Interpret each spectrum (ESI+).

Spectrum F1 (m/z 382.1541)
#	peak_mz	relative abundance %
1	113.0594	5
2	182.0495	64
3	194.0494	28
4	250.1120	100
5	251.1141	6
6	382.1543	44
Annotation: Likely CSc1nc(NCC=C(C)C)c2ncn(C3OC(CO)C(O)C3O)c2n1 (C16H23N5O4S, [M+H]+). Likely class: Purine nucleosides. Estimated probability 0.77. RT 4.3 min.
Chance of each structure for C16H23N5O4S [M+H]+: CSc1nc(NCC=C(C)C)c2ncn(C3OC(CO)C(O)C3O)c2n1: 0.77 | something else: 0.23
Peak formulas, by exact mass: m/z 113.0594 C6H9O2+ | m/z 182.0495 C6H8N5S+ | m/z 194.0494 C7H8N5S+ | m/z 250.1120 C11H16N5S+ | m/z 382.1543 precursor

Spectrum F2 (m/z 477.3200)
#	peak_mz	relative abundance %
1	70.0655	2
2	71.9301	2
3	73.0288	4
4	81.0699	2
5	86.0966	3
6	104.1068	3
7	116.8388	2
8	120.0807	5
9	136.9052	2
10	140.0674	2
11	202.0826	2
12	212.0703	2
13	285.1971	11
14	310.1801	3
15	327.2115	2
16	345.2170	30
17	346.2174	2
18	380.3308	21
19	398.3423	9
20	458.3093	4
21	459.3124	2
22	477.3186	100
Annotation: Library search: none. No confident formula. Fragments with one fitting formula: 120.0807 C8H10N+, 104.1068 C5H14NO+, 86.0966 C5H12N+, 81.0699 C6H9+, 73.0288 C3H5O2+, 70.0655 C4H8N+. RT 4.2 min.

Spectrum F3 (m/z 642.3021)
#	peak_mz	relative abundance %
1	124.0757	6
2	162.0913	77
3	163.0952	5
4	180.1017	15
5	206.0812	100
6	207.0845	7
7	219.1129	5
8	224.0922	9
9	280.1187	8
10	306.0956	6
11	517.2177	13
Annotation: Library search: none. Formula candidates: C33H44N3O10+ (98% of fragment height). Fragments with one fitting formula: 124.0757 C7H10NO+. RT 4.2 min.

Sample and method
Sample origin: Homo sapiens
Mass spectrometer: Q Exactive
Preparation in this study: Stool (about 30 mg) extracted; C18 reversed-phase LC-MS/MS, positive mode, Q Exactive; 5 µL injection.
This injection: method: C18 reversed-phase, positive mode, Q Exactive; clinical group: inflammatory bowel disease; material: feces
Project: SEED - Hyperbaric
Keywords: stool
Repository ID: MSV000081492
